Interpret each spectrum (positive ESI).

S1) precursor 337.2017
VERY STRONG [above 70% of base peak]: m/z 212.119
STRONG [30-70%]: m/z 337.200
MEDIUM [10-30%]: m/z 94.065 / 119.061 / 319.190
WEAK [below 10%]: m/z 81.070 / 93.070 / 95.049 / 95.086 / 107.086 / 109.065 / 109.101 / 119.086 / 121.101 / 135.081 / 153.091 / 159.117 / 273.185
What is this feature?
Ion formula C19H29O5+; adduct and structure open. This scan alone may not settle the call. Some main peaks are unassigned, so the spectrum may be mixed. Eluted at 8.3 min.

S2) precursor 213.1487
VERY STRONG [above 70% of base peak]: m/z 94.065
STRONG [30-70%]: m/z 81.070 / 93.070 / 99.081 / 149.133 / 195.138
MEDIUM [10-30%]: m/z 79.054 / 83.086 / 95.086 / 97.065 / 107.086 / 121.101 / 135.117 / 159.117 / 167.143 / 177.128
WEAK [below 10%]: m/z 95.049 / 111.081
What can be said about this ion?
Ion formula C12H21O3+; adduct and structure open. Eluted at 8.3 min.
Annotated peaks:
79.054 C6H7+
81.070 C6H9+
83.086 C6H11+
93.070 C7H9+
95.049 C6H7O+
95.086 C7H11+
97.065 C6H9O+
99.081 C6H11O+
107.086 C8H11+
111.081 C7H11O+
135.117 C10H15+
149.133 C11H17+
159.117 C12H15+
167.143 C11H19O+
177.128 C12H17O+
195.138 C12H19O2+
Candidates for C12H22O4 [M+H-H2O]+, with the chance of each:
Dodecanedioic acid, O=C(O)CCCCCCCCCCC(=O)O: 13%
none of these: 87%

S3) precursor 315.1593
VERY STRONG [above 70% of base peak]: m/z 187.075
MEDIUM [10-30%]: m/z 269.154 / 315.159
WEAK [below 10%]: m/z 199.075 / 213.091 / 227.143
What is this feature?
Tentatively CC(=O)c1ccc2c(c1)C(=O)CC1C(C)(C(=O)O)CCCC21C (C19H22O4, [M+H]+). Eluted at 8.4 min.
Annotated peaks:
187.075 C12H11O2+
199.075 C13H11O2+
213.091 C14H13O2+
227.143 C16H19O+
269.154 C18H21O2+
315.159 precursor
Candidates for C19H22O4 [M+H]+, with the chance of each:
CC(=O)c1ccc2c(c1)C(=O)CC1C(C)(C(=O)O)CCCC21C: 59%
none of these: 41%

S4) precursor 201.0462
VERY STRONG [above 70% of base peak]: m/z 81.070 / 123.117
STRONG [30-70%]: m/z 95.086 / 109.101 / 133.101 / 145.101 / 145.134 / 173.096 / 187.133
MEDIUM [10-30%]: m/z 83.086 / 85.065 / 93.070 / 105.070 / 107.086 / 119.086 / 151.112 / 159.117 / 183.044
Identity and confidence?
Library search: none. No formula scored well. Eluted at 8.4 min.

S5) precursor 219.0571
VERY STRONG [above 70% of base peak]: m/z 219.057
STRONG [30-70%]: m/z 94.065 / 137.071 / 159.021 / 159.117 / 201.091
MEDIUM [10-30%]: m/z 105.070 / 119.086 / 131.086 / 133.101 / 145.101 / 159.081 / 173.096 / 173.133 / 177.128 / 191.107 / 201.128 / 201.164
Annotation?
Best ion formula, uncertain: C12H12O2P+. The call may need more than this one scan. Eluted at 8.5 min.

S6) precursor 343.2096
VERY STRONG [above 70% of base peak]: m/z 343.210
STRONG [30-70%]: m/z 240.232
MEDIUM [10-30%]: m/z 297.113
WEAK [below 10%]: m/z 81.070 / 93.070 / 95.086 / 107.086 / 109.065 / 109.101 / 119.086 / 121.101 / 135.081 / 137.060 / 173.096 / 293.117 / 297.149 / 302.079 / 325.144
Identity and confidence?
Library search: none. No formula scored well. By mass alone: 135.081 C9H11O+, 119.086 C9H11+, 109.101 C8H13+, 109.065 C7H9O+, 107.086 C8H11+, 95.086 C7H11+, 93.070 C7H9+, 81.070 C6H9+. Eluted at 8.7 min.

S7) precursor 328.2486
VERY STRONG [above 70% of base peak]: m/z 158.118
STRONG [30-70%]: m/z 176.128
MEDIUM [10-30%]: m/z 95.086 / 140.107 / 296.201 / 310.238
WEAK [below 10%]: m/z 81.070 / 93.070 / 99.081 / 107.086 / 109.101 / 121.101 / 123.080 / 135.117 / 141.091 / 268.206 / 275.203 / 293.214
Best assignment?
Likely CC(C)CC1NC(=O)CCCCCCCC(C)OC(=O)CC1O or a close isomer (C18H33NO4, [M+H]+). Eluted at 8.9 min.
Annotated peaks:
81.070 C6H9+
93.070 C7H9+
95.086 C7H11+
99.081 C6H11O+
107.086 C8H11+
109.101 C8H13+
135.117 C10H15+
140.107 C8H14NO+
141.091 C8H13O2+
158.118 C8H16NO2+
176.128 C8H18NO3+
310.238 C18H32NO3+

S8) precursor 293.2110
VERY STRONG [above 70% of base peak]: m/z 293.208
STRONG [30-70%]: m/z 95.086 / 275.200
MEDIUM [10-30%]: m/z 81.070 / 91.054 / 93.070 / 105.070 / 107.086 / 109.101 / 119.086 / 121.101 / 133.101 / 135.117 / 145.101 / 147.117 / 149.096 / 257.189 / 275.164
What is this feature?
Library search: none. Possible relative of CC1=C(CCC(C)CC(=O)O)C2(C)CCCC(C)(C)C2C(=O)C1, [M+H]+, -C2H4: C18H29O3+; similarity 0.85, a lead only. Ranked ion formulas (unconfirmed): C18H29O3+, score 0.95. Under C18H29O3+: fragment formulas: 275.200 C18H27O2+, 257.189 C18H25O+, 149.096 C10H13O+, 147.117 C11H15+, 145.101 C11H13+, 135.117 C10H15+, 119.086 C9H11+, 109.101 C8H13+, 107.086 C8H11+, 105.070 C8H9+, 95.086 C7H11+, 93.070 C7H9+, 91.054 C7H7+, 81.070 C6H9+. Losses from the precursor: H2O to 275.200, 2 H2O to 257.189. Eluted at 9.1 min.

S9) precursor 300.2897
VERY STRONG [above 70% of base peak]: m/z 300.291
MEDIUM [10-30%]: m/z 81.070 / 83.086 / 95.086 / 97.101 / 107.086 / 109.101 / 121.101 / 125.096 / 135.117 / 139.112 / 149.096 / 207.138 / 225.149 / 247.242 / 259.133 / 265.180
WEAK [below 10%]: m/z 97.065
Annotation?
Best ion formula, uncertain: C18H38NO2+. Eluted at 9.1 min.
Annotated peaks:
81.070 C6H9+
83.086 C6H11+
95.086 C7H11+
97.065 C6H9O+
97.101 C7H13+
107.086 C8H11+
109.101 C8H13+
125.096 C8H13O+
135.117 C10H15+
139.112 C9H15O+
247.242 C18H31+
300.291 precursor

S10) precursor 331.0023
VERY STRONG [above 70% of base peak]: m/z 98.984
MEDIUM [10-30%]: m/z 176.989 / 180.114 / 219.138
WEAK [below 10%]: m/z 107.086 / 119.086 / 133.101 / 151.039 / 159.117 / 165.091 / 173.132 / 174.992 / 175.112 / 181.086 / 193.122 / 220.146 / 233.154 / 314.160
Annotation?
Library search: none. No formula scored well. By mass alone: 119.086 C9H11+. Eluted at 9.3 min.

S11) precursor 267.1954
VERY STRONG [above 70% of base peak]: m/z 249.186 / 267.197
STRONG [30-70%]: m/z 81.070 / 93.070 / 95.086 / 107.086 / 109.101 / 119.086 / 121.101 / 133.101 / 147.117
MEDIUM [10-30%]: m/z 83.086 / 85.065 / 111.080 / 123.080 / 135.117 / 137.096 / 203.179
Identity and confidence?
Ion formula C16H27O3+; adduct and structure open. Eluted at 9.5 min.
Annotated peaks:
81.070 C6H9+
83.086 C6H11+
85.065 C5H9O+
93.070 C7H9+
95.086 C7H11+
107.086 C8H11+
109.101 C8H13+
111.080 C7H11O+
119.086 C9H11+
135.117 C10H15+
137.096 C9H13O+
147.117 C11H15+
203.179 C15H23+
267.197 precursor

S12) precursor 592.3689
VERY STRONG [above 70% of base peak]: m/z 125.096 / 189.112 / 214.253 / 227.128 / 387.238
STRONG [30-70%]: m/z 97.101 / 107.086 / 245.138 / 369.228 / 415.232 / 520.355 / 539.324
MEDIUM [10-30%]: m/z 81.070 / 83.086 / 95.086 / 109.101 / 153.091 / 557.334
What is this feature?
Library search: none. Ranked ion formulas (unconfirmed): C29H54NO11+, score 0.65. Under C29H54NO11+: peaks explained: 415.232 C21H35O8+, 387.238 C20H35O7+, 369.228 C20H33O6+, 245.138 C12H21O5+, 227.128 C12H19O4+, 214.253 C14H32N+, 189.112 C9H17O4+, 153.091 C9H13O2+, 125.096 C8H13O+, 109.101 C8H13+, 107.086 C8H11+, 97.101 C7H13+, 95.086 C7H11+, 83.086 C6H11+, 81.070 C6H9+. Eluted at 9.6 min.

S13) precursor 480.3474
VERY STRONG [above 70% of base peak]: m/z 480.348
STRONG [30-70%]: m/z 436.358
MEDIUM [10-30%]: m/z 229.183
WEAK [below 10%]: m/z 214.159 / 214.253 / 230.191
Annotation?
Best ion formula, uncertain: C31H46NO3+. Eluted at 9.6 min.
Annotated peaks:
214.159 C15H20N+
214.253 C14H32N+
229.183 C16H23N+•
230.191 C16H24N+
436.358 C30H46NO+
480.348 precursor
Candidates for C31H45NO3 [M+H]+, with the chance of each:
CC1(C)CCC2(C(=O)O)CCC3(C)C(=CCC4C5(C)Cc6cnoc6C(C)(C)C5CCC43C)C2C1: 27%
CC1CCC2(C(=O)O)CCC3(C)C(=CCC4C5(C)Cc6cnoc6C(C)(C)C5CCC43C)C2C1C: 14%
none of these: 59%

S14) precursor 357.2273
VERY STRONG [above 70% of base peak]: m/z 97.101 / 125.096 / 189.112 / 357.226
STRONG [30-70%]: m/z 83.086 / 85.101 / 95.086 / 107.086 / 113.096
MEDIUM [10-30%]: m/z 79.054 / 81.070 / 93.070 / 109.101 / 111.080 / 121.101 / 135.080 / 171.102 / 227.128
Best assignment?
Best ion formula, uncertain: C19H33O6+. Another ion of the same compound would help confirm this. Eluted at 9.7 min.
Annotated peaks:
79.054 C6H7+
81.070 C6H9+
83.086 C6H11+
85.101 C6H13+
93.070 C7H9+
95.086 C7H11+
97.101 C7H13+
107.086 C8H11+
109.101 C8H13+
111.080 C7H11O+
113.096 C7H13O+
125.096 C8H13O+
135.080 C9H11O+
171.102 C9H15O3+
189.112 C9H17O4+
227.128 C12H19O4+
357.226 precursor

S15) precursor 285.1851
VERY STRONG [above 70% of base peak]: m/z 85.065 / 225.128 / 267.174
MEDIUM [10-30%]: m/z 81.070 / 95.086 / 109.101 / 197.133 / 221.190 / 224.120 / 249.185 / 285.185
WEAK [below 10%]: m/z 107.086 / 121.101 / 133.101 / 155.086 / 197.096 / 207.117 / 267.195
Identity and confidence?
Ion formula C19H25O2+; adduct and structure open. This scan alone may not settle the call. Eluted at 9.7 min.
Annotated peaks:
81.070 C6H9+
85.065 C5H9O+
95.086 C7H11+
107.086 C8H11+
109.101 C8H13+
155.086 C12H11+
197.096 C14H13O+
197.133 C15H17+
207.117 C16H15+
224.120 C16H16O+•
225.128 C16H17O+
267.174 C19H23O+
285.185 precursor

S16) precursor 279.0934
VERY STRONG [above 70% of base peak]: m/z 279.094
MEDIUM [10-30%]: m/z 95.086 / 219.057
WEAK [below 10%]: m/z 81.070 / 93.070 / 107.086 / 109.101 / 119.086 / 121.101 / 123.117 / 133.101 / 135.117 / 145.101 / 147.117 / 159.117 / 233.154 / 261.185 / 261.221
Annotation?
Best ion formula, uncertain: C18H16OP+. The call may need more than this one scan. Eluted at 9.7 min.

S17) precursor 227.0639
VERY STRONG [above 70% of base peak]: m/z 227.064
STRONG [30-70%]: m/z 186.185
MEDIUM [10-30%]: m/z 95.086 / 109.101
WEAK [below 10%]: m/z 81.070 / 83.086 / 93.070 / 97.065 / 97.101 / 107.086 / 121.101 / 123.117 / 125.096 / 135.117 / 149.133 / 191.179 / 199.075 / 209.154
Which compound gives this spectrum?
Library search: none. No formula scored well. Eluted at 9.8 min.

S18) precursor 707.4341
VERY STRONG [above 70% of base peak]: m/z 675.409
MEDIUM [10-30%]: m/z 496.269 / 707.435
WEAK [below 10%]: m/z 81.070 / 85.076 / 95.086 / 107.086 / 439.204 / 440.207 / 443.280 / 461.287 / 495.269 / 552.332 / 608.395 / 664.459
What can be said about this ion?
Tentatively CCC1(C2OC(C3OC(O)(CO)C(C)CC3C)CC2C)CCC(C2(C)CCC3(CC(OC)C(C)C(C(C)C(OC)C(C)C(=O)O)O3)O2)O1 or a related isomer (C37H64O11, [M+Na]+). Class: Fatty Acyls. Another ion of the same compound would help confirm this. Eluted at 11.2 min.
Annotated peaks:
81.070 C6H9+
95.086 C7H11+
107.086 C8H11+
461.287 C25H42NaO6+
675.409 C36H60NaO10+
707.435 precursor

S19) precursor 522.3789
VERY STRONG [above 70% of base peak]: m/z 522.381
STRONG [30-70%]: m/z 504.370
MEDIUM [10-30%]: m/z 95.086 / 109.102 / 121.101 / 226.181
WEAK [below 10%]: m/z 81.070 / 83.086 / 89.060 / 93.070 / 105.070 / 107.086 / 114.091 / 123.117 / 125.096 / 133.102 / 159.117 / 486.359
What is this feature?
C30H52NO6+; most likely C30H51NO6 as [M+H]+. No structure assigned. Eluted at 11.4 min.
Annotated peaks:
81.070 C6H9+
83.086 C6H11+
93.070 C7H9+
95.086 C7H11+
105.070 C8H9+
107.086 C8H11+
109.102 C8H13+
114.091 C6H12NO+
123.117 C9H15+
125.096 C8H13O+
159.117 C12H15+
226.181 C13H24NO2+
486.359 C30H48NO4+
522.381 precursor

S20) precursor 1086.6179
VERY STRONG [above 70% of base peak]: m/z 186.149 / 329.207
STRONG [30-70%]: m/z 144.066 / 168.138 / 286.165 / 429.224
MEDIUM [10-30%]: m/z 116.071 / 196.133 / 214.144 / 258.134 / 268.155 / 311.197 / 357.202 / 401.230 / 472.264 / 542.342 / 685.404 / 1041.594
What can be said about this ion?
C51H88N7O18+; most likely C51H84N6O18 as [M+NH4]+. No structure assigned. Eluted at 11.4 min.
Annotated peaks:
116.071 C5H10NO2+
144.066 C6H10NO3+
168.138 C10H18NO+
186.149 C10H20NO2+
196.133 C11H18NO2+
214.144 C11H20NO3+
286.165 C14H24NO5+
311.197 C16H27N2O4+
329.207 C16H29N2O5+
357.202 C17H29N2O6+
401.230 C20H29N6O3+

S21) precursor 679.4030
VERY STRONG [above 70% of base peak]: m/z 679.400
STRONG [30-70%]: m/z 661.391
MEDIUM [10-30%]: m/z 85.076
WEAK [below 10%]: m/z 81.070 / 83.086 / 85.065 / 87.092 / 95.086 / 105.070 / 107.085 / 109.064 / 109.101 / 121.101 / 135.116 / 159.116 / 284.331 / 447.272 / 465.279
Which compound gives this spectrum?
Tentatively Monensin B, COC(C(C)C(=O)O)C(C)C1OC2(CCC(C)(C3CCC(C)(C4OC(C5OC(O)(CO)C(C)CC5C)CC4C)O3)O2)CC(O)C1C or a related isomer (C35H60O11, [M+Na]+). Class: Fatty Acyls. Another ion of the same compound would help confirm this. Eluted at 11.4 min.
Annotated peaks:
81.070 C6H9+
83.086 C6H11+
85.065 C5H9O+
95.086 C7H11+
105.070 C8H9+
107.085 C8H11+
109.064 C7H9O+
109.101 C8H13+
135.116 C10H15+
447.272 C24H40NaO6+
661.391 C35H58NaO10+
679.400 precursor

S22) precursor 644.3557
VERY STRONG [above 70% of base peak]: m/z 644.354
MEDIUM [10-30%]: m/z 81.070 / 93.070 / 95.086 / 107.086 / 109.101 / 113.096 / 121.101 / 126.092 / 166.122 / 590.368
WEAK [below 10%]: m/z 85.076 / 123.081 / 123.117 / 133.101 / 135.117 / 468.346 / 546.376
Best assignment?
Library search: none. No formula scored well. By mass alone: 166.122 C10H16NO+, 135.117 C10H15+, 126.092 C7H12NO+, 123.117 C9H15+, 113.096 C7H13O+, 109.101 C8H13+, 107.086 C8H11+, 95.086 C7H11+, 93.070 C7H9+, 85.076 C4H9N2+, 81.070 C6H9+. Eluted at 11.5 min.

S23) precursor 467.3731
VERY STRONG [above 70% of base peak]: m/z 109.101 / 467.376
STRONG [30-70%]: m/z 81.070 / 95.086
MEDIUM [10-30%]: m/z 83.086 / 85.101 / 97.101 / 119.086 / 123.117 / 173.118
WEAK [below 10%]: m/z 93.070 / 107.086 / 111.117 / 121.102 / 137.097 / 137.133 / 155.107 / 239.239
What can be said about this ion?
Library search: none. Ranked ion formulas (unconfirmed): C28H51O5+, score 0.80. Top candidate: [M+H]+ of C28H50O5. Under C28H51O5+: peaks explained: 173.118 C9H17O3+, 155.107 C9H15O2+, 137.133 C10H17+, 137.097 C9H13O+, 123.117 C9H15+, 119.086 C9H11+, 111.117 C8H15+, 109.101 C8H13+, 107.086 C8H11+, 97.101 C7H13+, 95.086 C7H11+, 93.070 C7H9+, 85.101 C6H13+, 83.086 C6H11+, 81.070 C6H9+. Eluted at 11.8 min.

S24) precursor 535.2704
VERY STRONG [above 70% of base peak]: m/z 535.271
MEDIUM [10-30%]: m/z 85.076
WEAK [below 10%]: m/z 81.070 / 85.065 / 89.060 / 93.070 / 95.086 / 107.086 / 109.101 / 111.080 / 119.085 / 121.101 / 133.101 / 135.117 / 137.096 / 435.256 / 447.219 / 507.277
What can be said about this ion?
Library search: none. No formula scored well. By mass alone: 137.096 C9H13O+, 135.117 C10H15+, 119.085 C9H11+, 111.080 C7H11O+, 109.101 C8H13+, 107.086 C8H11+, 95.086 C7H11+, 93.070 C7H9+, 89.060 C4H9O2+, 85.076 C4H9N2+, 85.065 C5H9O+, 81.070 C6H9+. Eluted at 11.8 min.

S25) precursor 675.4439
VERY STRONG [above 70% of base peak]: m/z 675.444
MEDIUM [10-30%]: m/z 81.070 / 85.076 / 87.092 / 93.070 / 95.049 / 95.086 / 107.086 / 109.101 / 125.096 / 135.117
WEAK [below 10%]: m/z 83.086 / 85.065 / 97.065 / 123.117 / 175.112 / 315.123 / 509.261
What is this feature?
C37H64NaO9+; most likely C37H64O9 as [M+Na]+. No structure assigned. Another ion of the same compound would help confirm this. Eluted at 11.8 min.
Annotated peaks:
81.070 C6H9+
83.086 C6H11+
85.065 C5H9O+
93.070 C7H9+
95.049 C6H7O+
95.086 C7H11+
97.065 C6H9O+
107.086 C8H11+
109.101 C8H13+
123.117 C9H15+
125.096 C8H13O+
135.117 C10H15+
175.112 C12H15O+
315.123 C18H19O5+
675.444 precursor

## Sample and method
Source given for the study: environmental samples
Acquired on: Q Exactive
Preparation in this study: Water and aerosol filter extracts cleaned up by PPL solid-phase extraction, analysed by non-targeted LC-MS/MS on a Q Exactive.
Material: aerosol filter extract
Study: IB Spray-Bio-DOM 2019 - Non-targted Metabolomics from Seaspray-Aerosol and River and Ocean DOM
